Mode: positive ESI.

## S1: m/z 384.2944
<5%:
157.0882,384.2890,163.0688,359.1568,157.1169
5-20%:
193.1407,368.2595 [C17H38NO7+],241.1745,368.2798
20-50%:
175.1317 [C9H19O3+]
>50%:
367.2669 [C18H39O7+],117.0907 [C6H13O2+]
Best ion formula, uncertain: C18H42NO7+. It comes off at 219 s.
Chance of each structure for C18H38O7 [M+NH4]+: OCCCOCCCOCCCOCCCOCCCOCCCO (38%) | none of these (62%)

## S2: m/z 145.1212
5-20%:
127.1146,122.0130,112.9774
>50%:
109.1005 [C8H13+]
Likely formula C8H16O2 ([M+H]+, ion C8H17O2+). A better scan would help confirm this. It comes off at 219 s.
Chance of each structure for C8H16O2 [M+H]+: Tetrahydro-2,5-dimethyl-2H-pyranmethanol, CC1CCC(C)(CO)OC1 (11%) | none of these (89%)

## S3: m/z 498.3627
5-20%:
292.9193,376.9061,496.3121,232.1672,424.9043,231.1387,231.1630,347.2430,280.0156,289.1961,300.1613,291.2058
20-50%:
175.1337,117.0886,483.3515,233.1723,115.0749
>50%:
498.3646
No confident match or formula. It comes off at 299 s.

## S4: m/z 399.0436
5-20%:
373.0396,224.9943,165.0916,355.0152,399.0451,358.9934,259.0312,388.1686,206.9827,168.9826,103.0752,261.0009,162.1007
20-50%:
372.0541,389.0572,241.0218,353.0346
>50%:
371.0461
Mass differences fit CO to 371.0461, CH2O2 to 353.0346. It comes off at 396 s.

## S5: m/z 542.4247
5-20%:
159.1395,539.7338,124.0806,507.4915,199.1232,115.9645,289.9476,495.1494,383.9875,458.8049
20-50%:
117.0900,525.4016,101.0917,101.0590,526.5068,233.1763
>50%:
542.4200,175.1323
Unknown. It comes off at 426 s.

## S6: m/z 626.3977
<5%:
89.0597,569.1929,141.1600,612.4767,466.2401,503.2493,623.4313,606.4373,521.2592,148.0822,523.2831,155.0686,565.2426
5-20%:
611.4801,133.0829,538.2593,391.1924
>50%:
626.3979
By mass alone: 89.0597 C4H9O2+. Often a marker: 89.0597 (polyethylene glycol unit); isomers are possible. It comes off at 570 s.

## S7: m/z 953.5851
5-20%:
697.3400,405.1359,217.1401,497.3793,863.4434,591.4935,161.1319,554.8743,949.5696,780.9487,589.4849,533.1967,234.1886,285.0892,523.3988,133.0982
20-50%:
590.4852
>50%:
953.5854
By mass alone: 161.1319 C12H17+. It comes off at 632 s.

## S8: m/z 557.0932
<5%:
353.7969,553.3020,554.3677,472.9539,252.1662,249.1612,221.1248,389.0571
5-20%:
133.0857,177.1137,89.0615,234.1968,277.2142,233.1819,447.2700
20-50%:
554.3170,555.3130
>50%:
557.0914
Not annotated. It comes off at 809 s.

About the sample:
Species: Citrus sinensis
Mass spectrometer: maXis 4G
This injection: material: leaf; extract: ethanol (100%)
Data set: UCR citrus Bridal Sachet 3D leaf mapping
Tags: citrus, orange, HLB, greening, leaf
MassIVE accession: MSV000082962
